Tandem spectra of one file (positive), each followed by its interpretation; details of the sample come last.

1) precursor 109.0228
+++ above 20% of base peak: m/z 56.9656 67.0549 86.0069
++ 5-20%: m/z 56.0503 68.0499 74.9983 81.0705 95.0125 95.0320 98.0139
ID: Unassigned. Retention time: 367 s.

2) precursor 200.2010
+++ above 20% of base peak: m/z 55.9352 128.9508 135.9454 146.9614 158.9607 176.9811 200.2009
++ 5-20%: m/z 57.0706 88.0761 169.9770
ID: Ion formula C12H26NO+; adduct and structure open. Some main peaks are unassigned, so the spectrum may be mixed. Retention time: 367 s.

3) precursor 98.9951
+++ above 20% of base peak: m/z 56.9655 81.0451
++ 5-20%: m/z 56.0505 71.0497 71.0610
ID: Likely inorganic or metal-containing ion. This scan alone may not settle the call. Estimated probability 0.78. Retention time: 368 s.

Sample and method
Mass spectrometer: Q Exactive Plus
Method: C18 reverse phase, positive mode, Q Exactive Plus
State: OK
Setting: city: Newalla
Extract: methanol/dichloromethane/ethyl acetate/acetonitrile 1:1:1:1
Material: backyard soil
Study: Universtiy of Oklahoma USA soils 2019
